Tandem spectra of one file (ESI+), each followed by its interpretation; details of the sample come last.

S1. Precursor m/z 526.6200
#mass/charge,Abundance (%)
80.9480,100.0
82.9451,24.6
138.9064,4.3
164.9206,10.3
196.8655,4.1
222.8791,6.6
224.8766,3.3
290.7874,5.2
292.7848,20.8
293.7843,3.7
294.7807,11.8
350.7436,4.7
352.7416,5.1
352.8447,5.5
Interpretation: Reads as inorganic or metal-containing ion. Elutes at 47 s.

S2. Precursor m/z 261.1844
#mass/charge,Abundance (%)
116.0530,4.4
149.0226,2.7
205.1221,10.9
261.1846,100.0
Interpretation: Ion formula probably C17H25O2+. Elutes at 8 s.
Peaks:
- 205.1221: C13H17O2+ (loss of C4H8)
- 261.1846: C17H25O2+ (precursor)

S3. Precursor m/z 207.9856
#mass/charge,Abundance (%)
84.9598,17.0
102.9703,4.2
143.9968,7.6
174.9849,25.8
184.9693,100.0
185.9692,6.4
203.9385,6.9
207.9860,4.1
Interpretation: Reads as inorganic or metal-containing ion. Elutes at 65 s.

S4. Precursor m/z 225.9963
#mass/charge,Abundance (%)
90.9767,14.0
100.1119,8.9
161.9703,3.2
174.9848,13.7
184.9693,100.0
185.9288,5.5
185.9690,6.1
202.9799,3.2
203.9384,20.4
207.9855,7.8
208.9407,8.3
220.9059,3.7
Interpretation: Reads as inorganic or metal-containing ion. Elutes at 65 s.

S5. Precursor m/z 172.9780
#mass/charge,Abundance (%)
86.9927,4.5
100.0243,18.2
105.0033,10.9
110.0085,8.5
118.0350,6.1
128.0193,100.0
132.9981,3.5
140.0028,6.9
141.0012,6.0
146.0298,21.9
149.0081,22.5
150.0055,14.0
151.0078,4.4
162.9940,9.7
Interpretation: Ion formula probably C6H2N2NaOS+. Possibly formed in the source. Much of the strong signal is not assigned to this ion. Elutes at 34 s.

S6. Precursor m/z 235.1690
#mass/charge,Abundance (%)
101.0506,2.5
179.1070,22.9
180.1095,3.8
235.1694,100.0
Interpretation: C15H23O2+; most likely C15H22O2 as [M+H]+. No structure assigned. Elutes at 26 s.
Peaks:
- 179.1070: C11H15O2+ (loss of C4H8)
- 235.1694: C15H23O2+ (precursor)

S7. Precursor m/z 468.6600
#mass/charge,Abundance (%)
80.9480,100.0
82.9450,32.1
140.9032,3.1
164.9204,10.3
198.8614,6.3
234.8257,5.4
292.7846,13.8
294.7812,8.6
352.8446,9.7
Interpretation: Reads as inorganic or metal-containing ion. Elutes at 45 s.

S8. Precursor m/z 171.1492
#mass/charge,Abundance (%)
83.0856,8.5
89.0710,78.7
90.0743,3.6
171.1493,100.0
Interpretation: C9H19N2O+; most likely C9H18N2O as [M+H]+. No structure assigned. Elutes at 18 s.
Candidates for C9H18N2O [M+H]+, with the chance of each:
- 3-Cyclohexyl-1,1-dimethylurea, CN(C)C(=O)NC1CCCCC1 24%
- 1-Cyclohexyl-3-ethylurea, CCNC(=O)NC1CCCCC1 5%
- something else 71%
Peaks:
- 83.0856: C6H11+ (loss of C3H8N2O)
- 89.0710: C3H9N2O+ (loss of C6H10)
- 171.1493: C9H19N2O+ (precursor)

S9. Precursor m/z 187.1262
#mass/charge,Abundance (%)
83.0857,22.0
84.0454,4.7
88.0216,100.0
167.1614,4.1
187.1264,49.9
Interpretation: Likely 3-cyclohexyl-1,1-dimethylthiourea, CN(C)C(=S)NC1CCCCC1 (C9H18N2S, [M+H]+). Elutes at 10 s.
Candidates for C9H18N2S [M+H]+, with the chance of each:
- 3-cyclohexyl-1,1-dimethylthiourea, CN(C)C(=S)NC1CCCCC1 73%
- something else 27%
Peaks:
- 83.0857: C6H11+ (piece *C1CCCCC1)
- 88.0216: C3H6NS+ (loss of C6H13N)
- 187.1264: C9H19N2S+ (precursor)

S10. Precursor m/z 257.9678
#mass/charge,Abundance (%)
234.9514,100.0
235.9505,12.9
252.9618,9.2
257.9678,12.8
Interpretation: Reads as inorganic or metal-containing ion. Elutes at 61 s.

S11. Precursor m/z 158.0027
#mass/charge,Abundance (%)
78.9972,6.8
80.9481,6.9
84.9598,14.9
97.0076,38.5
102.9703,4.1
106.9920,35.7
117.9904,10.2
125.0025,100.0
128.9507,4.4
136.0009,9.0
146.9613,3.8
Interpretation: Probably not a sample metabolite as such: calcium adduct ion, CaC6H4N3+. Elutes at 49 s.

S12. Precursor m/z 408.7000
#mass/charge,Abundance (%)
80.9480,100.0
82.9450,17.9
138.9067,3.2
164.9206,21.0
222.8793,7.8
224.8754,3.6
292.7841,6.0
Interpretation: Reads as inorganic or metal-containing ion. Elutes at 45 s.

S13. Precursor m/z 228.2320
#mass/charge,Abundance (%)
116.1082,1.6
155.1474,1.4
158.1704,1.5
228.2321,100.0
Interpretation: Ion formula C14H30NO+; adduct and structure open. A better scan would help confirm this. Elutes at 9 s.

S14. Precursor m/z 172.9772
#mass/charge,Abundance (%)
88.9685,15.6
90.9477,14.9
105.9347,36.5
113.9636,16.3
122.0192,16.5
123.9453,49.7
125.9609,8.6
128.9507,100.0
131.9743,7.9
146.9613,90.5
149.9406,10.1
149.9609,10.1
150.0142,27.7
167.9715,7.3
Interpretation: Reads as inorganic or metal-containing ion. Elutes at 54 s.

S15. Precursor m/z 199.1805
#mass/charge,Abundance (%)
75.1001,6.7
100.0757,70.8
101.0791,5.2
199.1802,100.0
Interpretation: C11H23N2O+; most likely C11H22N2O as [M+H]+. No structure assigned. Elutes at 15 s.
Peaks:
- 100.0757: C5H10NO+ (loss of C6H13N)
- 199.1802: C11H23N2O+ (precursor)

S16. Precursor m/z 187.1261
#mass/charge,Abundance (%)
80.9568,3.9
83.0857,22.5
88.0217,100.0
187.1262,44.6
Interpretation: C9H19N2S+; most likely C9H18N2S as [M+H]+. No structure assigned. Elutes at 5 s.
Candidates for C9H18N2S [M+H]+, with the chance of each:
- 3-cyclohexyl-1,1-dimethylthiourea, CN(C)C(=S)NC1CCCCC1 28%
- 3-butyl-2,3,6,7-tetrahydro-1,4-thiazepin-5-amine, CCCCC1CSCCC(N)=N1 3%
- something else 69%
Peaks:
- 83.0857: C6H11+ (loss of C3H8N2S)
- 88.0217: C3H6NS+ (loss of C6H13N)
- 187.1262: C9H19N2S+ (precursor)

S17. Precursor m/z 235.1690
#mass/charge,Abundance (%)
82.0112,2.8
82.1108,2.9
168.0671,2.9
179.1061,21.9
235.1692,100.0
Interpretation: C15H23O2+; most likely C15H22O2 as [M+H]+. No structure assigned. Elutes at 10 s.
Peaks:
- 179.1061: C11H15O2+ (loss of C4H8)
- 235.1692: C15H23O2+ (precursor)

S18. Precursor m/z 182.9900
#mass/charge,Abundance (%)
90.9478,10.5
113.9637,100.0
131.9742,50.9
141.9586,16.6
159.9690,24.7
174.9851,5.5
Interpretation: Reads as inorganic or metal-containing ion. Elutes at 61 s.

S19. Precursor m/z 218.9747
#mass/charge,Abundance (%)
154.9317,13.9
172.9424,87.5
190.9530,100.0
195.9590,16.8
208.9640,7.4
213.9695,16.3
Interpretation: Reads as inorganic or metal-containing ion. Elutes at 55 s.

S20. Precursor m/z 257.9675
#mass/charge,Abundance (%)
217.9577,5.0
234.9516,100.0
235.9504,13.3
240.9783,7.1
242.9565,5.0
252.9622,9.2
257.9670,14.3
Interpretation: Reads as inorganic or metal-containing ion. A better scan would help confirm this. Elutes at 66 s.

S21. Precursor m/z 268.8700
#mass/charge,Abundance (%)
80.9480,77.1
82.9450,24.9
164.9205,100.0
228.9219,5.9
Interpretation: Reads as inorganic or metal-containing ion. Elutes at 48 s.

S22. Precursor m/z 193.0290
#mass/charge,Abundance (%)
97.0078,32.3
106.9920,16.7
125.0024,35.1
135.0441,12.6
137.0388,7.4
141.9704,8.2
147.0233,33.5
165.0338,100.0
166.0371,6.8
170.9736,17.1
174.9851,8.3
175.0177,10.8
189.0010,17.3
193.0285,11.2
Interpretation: Ranked ion formulas (unconfirmed): C10H6FO3+ (51% of fragment height). Precursor loses H2O to 175.0177, CO to 165.0338, CH2O2 to 147.0233. Elutes at 55 s.

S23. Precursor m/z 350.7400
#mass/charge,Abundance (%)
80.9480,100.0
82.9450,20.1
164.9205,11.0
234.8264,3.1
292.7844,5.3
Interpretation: Reads as inorganic or metal-containing ion. Elutes at 44 s.

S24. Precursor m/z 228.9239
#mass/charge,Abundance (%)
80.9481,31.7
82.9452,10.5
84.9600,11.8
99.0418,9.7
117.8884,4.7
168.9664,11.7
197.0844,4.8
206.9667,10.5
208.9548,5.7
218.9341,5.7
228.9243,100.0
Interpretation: Reads as inorganic or metal-containing ion. A better scan would help confirm this. Elutes at 47 s.

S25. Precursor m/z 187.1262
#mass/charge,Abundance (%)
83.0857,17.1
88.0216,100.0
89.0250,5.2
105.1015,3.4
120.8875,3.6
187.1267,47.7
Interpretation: C9H19N2S+; most likely C9H18N2S as [M+H]+. No structure assigned. Elutes at 20 s.
Candidates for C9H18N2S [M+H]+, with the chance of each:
- 3-cyclohexyl-1,1-dimethylthiourea, CN(C)C(=S)NC1CCCCC1 6%
- N,4-diethyl-4-methyl-1,3-thiazinan-2-imine, CCN=C1NC(C)(CC)CCS1 5%
- CSCC(N)=NC1CCCCC1 (in silico) 3%
- something else 86%
Peaks:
- 83.0857: C6H11+ (loss of C3H8N2S)
- 88.0216: C3H6NS+ (loss of C6H13N)
- 187.1267: C9H19N2S+ (precursor)

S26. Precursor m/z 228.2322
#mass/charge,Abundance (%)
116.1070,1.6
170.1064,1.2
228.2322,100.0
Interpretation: C14H30NO+; most likely C14H29NO as [M+H]+. No structure assigned. A better scan would help confirm this. Elutes at 14 s.
Candidates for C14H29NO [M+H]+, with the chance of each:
- N-octylhexanamide, CCCCCCCCNC(=O)CCCCC 4%
- Tetradecanamide, CCCCCCCCCCCCCC(N)=O 4%
- 7-methyl-N-pentyloctanamide, CCCCCNC(=O)CCCCCC(C)C (in silico) 3%
- N-dodecylacetamide, CCCCCCCCCCCCNC(C)=O 3%
- something else 86%
Peaks:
- 116.1070: C6H14NO+ (loss of C8H16)
- 228.2322: C14H30NO+ (precursor)

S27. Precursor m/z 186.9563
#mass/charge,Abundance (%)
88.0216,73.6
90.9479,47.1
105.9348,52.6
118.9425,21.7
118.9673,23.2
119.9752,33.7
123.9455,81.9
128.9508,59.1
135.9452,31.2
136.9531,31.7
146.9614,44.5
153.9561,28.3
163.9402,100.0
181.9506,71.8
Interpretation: Reads as inorganic or metal-containing ion. Elutes at 58 s.

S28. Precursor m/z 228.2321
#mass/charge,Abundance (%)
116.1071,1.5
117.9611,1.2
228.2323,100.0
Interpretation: C14H30NO+; most likely C14H29NO as [M+H]+. No structure assigned. A better scan would help confirm this. Elutes at 19 s.
Candidates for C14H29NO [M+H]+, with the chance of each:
- 7-methyl-N-pentyloctanamide, CCCCCNC(=O)CCCCCC(C)C (in silico) 5%
- Tetradecanamide, CCCCCCCCCCCCCC(N)=O 4%
- N-octylhexanamide, CCCCCCCCNC(=O)CCCCC 3%
- N-dodecylacetamide, CCCCCCCCCCCCNC(C)=O 3%
- something else 85%
Peaks:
- 116.1071: C6H14NO+ (loss of C8H16)
- 228.2323: C14H30NO+ (precursor)

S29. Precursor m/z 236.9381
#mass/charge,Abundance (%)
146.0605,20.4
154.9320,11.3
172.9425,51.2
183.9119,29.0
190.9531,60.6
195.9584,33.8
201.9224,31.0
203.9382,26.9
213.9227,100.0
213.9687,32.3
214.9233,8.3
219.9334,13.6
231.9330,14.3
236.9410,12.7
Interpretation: Reads as inorganic or metal-containing ion. Elutes at 63 s.

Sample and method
Source given for the study: environmental samples
Instrument: Q Exactive
Preparation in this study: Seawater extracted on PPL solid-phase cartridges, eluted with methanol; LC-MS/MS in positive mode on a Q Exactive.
Sample metadata: method: positive mode; material: seawater dissolved organic matter; extract: PPL solid-phase extraction
Study: Marine DOM Hawaii K-Bay Survey
Repository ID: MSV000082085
